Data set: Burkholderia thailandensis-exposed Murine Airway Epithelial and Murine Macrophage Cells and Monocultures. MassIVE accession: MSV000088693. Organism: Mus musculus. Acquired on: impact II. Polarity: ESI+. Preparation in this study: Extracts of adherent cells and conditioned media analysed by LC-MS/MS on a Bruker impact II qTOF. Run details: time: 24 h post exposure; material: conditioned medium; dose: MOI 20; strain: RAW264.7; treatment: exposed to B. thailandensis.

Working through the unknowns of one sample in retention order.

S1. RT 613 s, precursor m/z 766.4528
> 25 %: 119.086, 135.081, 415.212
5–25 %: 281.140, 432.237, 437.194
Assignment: Small ions: 135.081 C9H11O+, 119.086 C9H11+.

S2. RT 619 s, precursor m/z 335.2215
> 25 %: 81.070 [C6H9+], 91.054 [C7H7+], 105.070 [C8H9+], 117.070 [C9H9+], 119.085 [C9H11+], 131.085 [C10H11+], 145.101 [C11H13+], 233.153 [C15H21O2+], 299.201 [C20H27O2+], 317.211 [C20H29O3+]
Assignment: Tentatively PGD2 (LMFA03010004), CCCCCC(O)C=CC1C(=O)CC(O)C1CC=CCCCC(=O)O (C20H32O5, [M+H-H2O]+). (p = 0.58).
Chance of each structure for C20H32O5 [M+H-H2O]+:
  58% PGD2 (LMFA03010004), CCCCCC(O)C=CC1C(=O)CC(O)C1CC=CCCCC(=O)O
  6% CCCCC(O)CC=CC1C(O)CC(=O)C1CC=CCCCC(=O)O
  5% Prostaglandin H2, CCCCCC(O)C=CC1C2CC(OO2)C1CC=CCCCC(=O)O
  3% CCCCCCC(O)C=CC1C(=O)CC(O)C1C=CCCCC(=O)O
  28% not listed

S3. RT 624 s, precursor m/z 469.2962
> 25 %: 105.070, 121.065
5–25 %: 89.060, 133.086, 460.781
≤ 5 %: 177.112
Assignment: Small ions: 133.086 C6H13O3+, 121.065 C8H9O+, 105.070 C8H9+, 89.060 C4H9O2+.

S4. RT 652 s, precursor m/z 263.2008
> 25 %: 91.054 [C7H7+], 93.070 [C7H9+], 105.070 [C8H9+], 120.045, 263.201 [C17H27O2+ (precursor)]
5–25 %: 79.054 [C6H7+], 133.101 [C10H13+], 138.055, 147.117 [C11H15+], 193.123 [C12H17O2+]
Assignment: Ion formula C17H27O2+; adduct and structure open. (p = 1.00)

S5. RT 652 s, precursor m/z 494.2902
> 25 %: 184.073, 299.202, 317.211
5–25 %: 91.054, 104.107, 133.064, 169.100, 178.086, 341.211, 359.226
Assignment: Small ions: 104.107 C5H14NO+, 91.054 C7H7+.

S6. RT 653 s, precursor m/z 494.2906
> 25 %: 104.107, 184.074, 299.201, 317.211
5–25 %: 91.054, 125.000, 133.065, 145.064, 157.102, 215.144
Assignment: Small ions: 157.102 C12H13+, 104.107 C5H14NO+, 91.054 C7H7+.

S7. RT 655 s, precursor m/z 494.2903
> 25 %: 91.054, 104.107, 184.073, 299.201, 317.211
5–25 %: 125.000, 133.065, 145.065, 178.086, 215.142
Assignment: Candidate ion formulas, none certain: C30H40NO5+ (score 0.84, explains 95%). If right, neutral C30H39NO5, [M+H]+. Under C30H40NO5+: peaks explained: 317.211 C20H29O3+, 299.201 C20H27O2+, 215.142 C15H19O+, 178.086 C10H12NO2+, 145.065 C10H9O+, 133.065 C9H9O+, 104.107 C5H14NO+, 91.054 C7H7+.

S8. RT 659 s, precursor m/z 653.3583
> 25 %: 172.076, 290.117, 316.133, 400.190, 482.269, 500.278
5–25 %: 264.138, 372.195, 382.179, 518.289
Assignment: Candidate ion formulas, none certain: C40H49N2O6+ (score 0.15, explains 100%).

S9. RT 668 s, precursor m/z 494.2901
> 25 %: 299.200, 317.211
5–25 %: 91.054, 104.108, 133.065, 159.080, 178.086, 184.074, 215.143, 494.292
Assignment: Candidate ion formulas, none certain: C30H40NO5+ (score 0.84, explains 90%). If right, neutral C30H39NO5, [M+H]+. Under C30H40NO5+: main product ions: 317.211 C20H29O3+, 299.200 C20H27O2+, 215.143 C15H19O+, 178.086 C10H12NO2+, 159.080 C11H11O+, 133.065 C9H9O+, 104.108 C5H14NO+, 91.054 C7H7+.

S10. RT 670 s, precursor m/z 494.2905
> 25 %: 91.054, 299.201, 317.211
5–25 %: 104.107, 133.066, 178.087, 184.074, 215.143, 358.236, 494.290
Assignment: Small ions: 104.107 C5H14NO+, 91.054 C7H7+.

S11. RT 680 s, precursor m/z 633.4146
> 25 %: 317.211 [C20H29O3+]
5–25 %: 189.128 [C13H17O+], 215.143 [C15H19O+], 299.200 [C20H27O2+], 318.214
≤ 5 %: 281.190 [C20H25O+]
Assignment: Ion formula probably C40H57O6+. (p = 0.57)

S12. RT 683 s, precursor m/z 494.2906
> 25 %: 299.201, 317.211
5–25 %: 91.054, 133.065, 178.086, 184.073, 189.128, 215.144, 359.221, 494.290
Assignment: Candidate ion formulas, none certain: C30H40NO5+ (score 0.84, explains 90%). If right, neutral C30H39NO5, [M+H]+. Under C30H40NO5+: fragments: 359.221 C22H31O4+, 317.211 C20H29O3+, 299.201 C20H27O2+, 215.144 C15H19O+, 189.128 C13H17O+, 178.086 C10H12NO2+, 133.065 C9H9O+, 91.054 C7H7+.

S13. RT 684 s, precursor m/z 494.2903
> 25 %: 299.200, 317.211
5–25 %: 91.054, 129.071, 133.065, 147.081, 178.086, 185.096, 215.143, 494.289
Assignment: Small ions: 129.071 C10H9+, 91.054 C7H7+.

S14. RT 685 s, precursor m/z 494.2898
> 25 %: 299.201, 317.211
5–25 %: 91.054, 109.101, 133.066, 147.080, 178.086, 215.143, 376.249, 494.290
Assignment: Small ions: 109.101 C8H13+, 91.054 C7H7+.

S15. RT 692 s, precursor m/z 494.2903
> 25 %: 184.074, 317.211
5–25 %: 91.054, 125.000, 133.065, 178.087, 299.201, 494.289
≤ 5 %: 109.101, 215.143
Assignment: Candidate ion formulas, none certain: C30H40NO5+ (score 0.80, explains 95%). Under C30H40NO5+: main product ions: 317.211 C20H29O3+, 299.201 C20H27O2+, 215.143 C15H19O+, 178.087 C10H12NO2+, 133.065 C9H9O+, 109.101 C8H13+, 91.054 C7H7+.

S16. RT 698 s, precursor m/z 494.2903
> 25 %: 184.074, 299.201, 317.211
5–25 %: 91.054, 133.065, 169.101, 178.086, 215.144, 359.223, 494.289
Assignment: Candidate ion formulas, none certain: C30H40NO5+ (score 0.84, explains 94%). Under C30H40NO5+: fragments: 359.223 C22H31O4+, 317.211 C20H29O3+, 299.201 C20H27O2+, 215.144 C15H19O+, 178.086 C10H12NO2+, 169.101 C13H13+, 133.065 C9H9O+, 91.054 C7H7+.

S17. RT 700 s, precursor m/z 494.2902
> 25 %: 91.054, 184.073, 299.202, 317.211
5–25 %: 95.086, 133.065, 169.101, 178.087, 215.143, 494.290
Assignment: Candidate ion formulas, none certain: C30H40NO5+ (score 0.85, explains 96%). If right, neutral C30H39NO5, [M+H]+. Under C30H40NO5+: main product ions: 317.211 C20H29O3+, 299.202 C20H27O2+, 215.143 C15H19O+, 178.087 C10H12NO2+, 169.101 C13H13+, 133.065 C9H9O+, 95.086 C7H11+, 91.054 C7H7+.

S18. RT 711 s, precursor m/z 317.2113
> 25 %: 91.054 [C7H7+], 105.070 [C8H9+], 133.065 [C9H9O+], 299.200 [C20H27O2+], 317.211 [C20H29O3+ (precursor)]
5–25 %: 117.070 [C9H9+], 129.070 [C10H9+], 131.086 [C10H11+], 145.064 [C10H9O+], 147.081 [C10H11O+]
Assignment: Tentatively 15-deoxy-PGJ2, CCCCCC=CC=C1C(=O)C=CC1CC=CCCCC(=O)O (C20H28O3, [M+H]+). (p = 0.52).
Chance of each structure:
  52% 15-deoxy-PGJ2, CCCCCC=CC=C1C(=O)C=CC1CC=CCCCC(=O)O as [M+H]+
  29% Prostaglandin J2, CCCCCC(O)C=CC1C(=O)C=CC1CC=CCCCC(=O)O as [M+H-H2O]+
  7% 15-deoxy-Delta(12,14)-prostaglandin A2, CCCCCC=CC=C1C=CC(=O)C1CC=CCCCC(=O)O as [M+H]+
  12% not listed

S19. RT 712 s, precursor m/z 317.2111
> 25 %: 91.054 [C7H7+], 105.070 [C8H9+], 133.065 [C9H9O+], 299.201 [C20H27O2+], 317.211 [C20H29O3+ (precursor)]
5–25 %: 117.070 [C9H9+], 131.086 [C10H11+], 145.065 [C10H9O+], 147.080 [C10H11O+], 159.081 [C11H11O+]
Assignment: Tentatively 15-deoxy-PGJ2, CCCCCC=CC=C1C(=O)C=CC1CC=CCCCC(=O)O (C20H28O3, [M+H]+). (p = 0.50).
Chance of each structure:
  50% 15-deoxy-PGJ2, CCCCCC=CC=C1C(=O)C=CC1CC=CCCCC(=O)O as [M+H]+
  21% Prostaglandin J2, CCCCCC(O)C=CC1C(=O)C=CC1CC=CCCCC(=O)O as [M+H-H2O]+
  7% 15-deoxy-Delta(12,14)-prostaglandin A2, CCCCCC=CC=C1C=CC(=O)C1CC=CCCCC(=O)O as [M+H]+
  22% not listed

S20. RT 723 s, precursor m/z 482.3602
> 25 %: 104.107 [C5H14NO+], 125.000 [C2H6O4P+], 184.074 [C5H15NO4P+], 482.360 [C24H53NO6P+ (precursor)]
5–25 %: 86.097 [C5H12N+]
Assignment: Likely the lipid LPC O-16:0 (C24H52NO6P, [M+H]+). (p = 0.84)

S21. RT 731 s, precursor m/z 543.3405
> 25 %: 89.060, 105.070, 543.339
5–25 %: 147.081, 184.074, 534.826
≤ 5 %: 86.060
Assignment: Small ions: 105.070 C8H9+, 89.060 C4H9O2+.

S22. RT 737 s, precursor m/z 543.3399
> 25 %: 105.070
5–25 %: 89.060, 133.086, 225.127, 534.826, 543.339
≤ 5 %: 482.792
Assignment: Small ions: 133.086 C6H13O3+, 105.070 C8H9+, 89.060 C4H9O2+. Candidate ion formulas, none certain: C25H51O12+ (score 0.10, explains 82%).

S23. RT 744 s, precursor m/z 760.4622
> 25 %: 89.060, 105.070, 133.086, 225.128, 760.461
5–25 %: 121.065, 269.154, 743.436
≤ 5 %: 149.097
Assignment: Losses from the precursor: NH3 to 743.436. Small ions: 133.086 C6H13O3+, 105.070 C8H9+, 89.060 C4H9O2+.

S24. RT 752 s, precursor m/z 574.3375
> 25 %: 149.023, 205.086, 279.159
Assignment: Candidate ion formulas, none certain: C32H48NO8+ (score 0.77, explains 94%). Under C32H48NO8+: assigned ions: 279.159 C16H23O4+, 205.086 C12H13O3+, 149.023 C8H5O3+.

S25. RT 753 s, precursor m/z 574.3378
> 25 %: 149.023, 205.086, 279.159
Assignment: Candidate ion formulas, none certain: C32H48NO8+ (score 0.80, explains 93%). Under C32H48NO8+: assigned ions: 279.159 C16H23O4+, 205.086 C12H13O3+, 149.023 C8H5O3+.

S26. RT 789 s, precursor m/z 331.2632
> 25 %: 91.054 [C7H7+], 105.070 [C8H9+], 119.086 [C9H11+], 331.263 [C22H35O2+ (precursor)]
5–25 %: 81.070 [C6H9+], 93.070 [C7H9+], 95.086 [C7H11+], 117.070 [C9H9+], 131.086 [C10H11+], 133.101 [C10H13+]
Assignment: C22H35O2+; most likely C22H34O2 as [M+H]+. No structure assigned. Class: Fatty Acyls. (p = 0.80)

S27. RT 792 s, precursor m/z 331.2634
> 25 %: 91.054 [C7H7+], 105.070 [C8H9+], 119.086 [C9H11+], 331.263 [C22H35O2+ (precursor)]
5–25 %: 81.070 [C6H9+], 93.070 [C7H9+], 95.086 [C7H11+], 117.070 [C9H9+], 131.086 [C10H11+], 133.102 [C10H13+]
Assignment: C22H35O2+; most likely C22H34O2 as [M+H]+. No structure assigned. (p = 0.80)

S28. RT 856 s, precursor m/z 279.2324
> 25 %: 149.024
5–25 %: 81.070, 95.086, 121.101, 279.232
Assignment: Ion formula probably C18H31O2+. Some main peaks are unassigned, so the spectrum may be mixed.

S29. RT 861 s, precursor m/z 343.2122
> 25 %: 111.008 [C5H3O3+], 139.003, 157.014 [C6H5O5+]
5–25 %: 213.076 [C10H13O5+]
Assignment: [M+H]+ of C18H30O6; a weak lead is tributyl (Z)-prop-1-ene-1,2,3-tricarboxylate, CCCCOC(=O)C=C(CC(=O)OCCCC)C(=O)OCCCC or something close to it. (p = 0.52)

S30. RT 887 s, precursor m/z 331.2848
> 25 %: 81.070 [C6H9+], 95.086 [C7H11+], 109.101 [C8H13+], 239.237 [C16H31O+], 313.274 [C19H37O3+], 329.249
5–25 %: 85.101 [C6H13+], 105.070 [C8H9+], 119.086 [C9H11+], 123.117 [C9H15+]
Assignment: A weak lead: MG 16:0, C19H38O4, [M+H]+. (p = 0.64)

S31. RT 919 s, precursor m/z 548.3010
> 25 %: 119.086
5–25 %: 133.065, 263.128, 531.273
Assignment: Losses from the precursor: NH3 to 531.273. Candidate ion formulas, none certain: C33H42NO6+ (score 0.81, explains 100%); C26H47NO9P+ (score 0.13, explains 100%). Under C33H42NO6+: assigned ions: 531.273 C33H39O6+, 263.128 C15H19O4+, 133.065 C9H9O+, 119.086 C9H11+.

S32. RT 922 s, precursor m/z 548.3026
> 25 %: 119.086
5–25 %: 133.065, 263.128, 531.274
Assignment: Small ions: 119.086 C9H11+. Candidate ion formulas, none certain: C33H42NO6+ (score 0.23, explains 100%).

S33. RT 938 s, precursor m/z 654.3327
> 25 %: 337.023 [C11H15O8P2+], 393.086 [C15H23O8P2+], 581.243 [C29H43O8P2+], 637.303 [C33H51O8P2+]
5–25 %: 147.117 [C11H15+], 525.181 [C25H35O8P2+]
Assignment: Tentatively CC(C)(C)c1ccc(OP2(=O)OCC3(CO2)COP(=O)(Oc2ccc(C(C)(C)C)cc2C(C)(C)C)OC3)c(C(C)(C)C)c1 (C33H50O8P2, [M+NH4]+). (p = 0.62).
Chance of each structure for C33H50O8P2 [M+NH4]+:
  62% CC(C)(C)c1ccc(OP2(=O)OCC3(CO2)COP(=O)(Oc2ccc(C(C)(C)C)cc2C(C)(C)C)OC3)c(C(C)(C)C)c1
  38% not listed

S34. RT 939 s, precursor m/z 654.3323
> 25 %: 337.024 [C11H15O8P2+], 393.086 [C15H23O8P2+], 525.180 [C25H35O8P2+], 581.242 [C29H43O8P2+], 637.304 [C33H51O8P2+]
5–25 %: 147.117 [C11H15+], 239.047 [C11H12O4P+], 469.118 [C21H27O8P2+]
Assignment: Tentatively CC(C)(C)c1ccc(OP2(=O)OCC3(CO2)COP(=O)(Oc2ccc(C(C)(C)C)cc2C(C)(C)C)OC3)c(C(C)(C)C)c1 (C33H50O8P2, [M+NH4]+). (p = 0.66).
Chance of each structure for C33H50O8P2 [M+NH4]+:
  66% CC(C)(C)c1ccc(OP2(=O)OCC3(CO2)COP(=O)(Oc2ccc(C(C)(C)C)cc2C(C)(C)C)OC3)c(C(C)(C)C)c1
  34% not listed
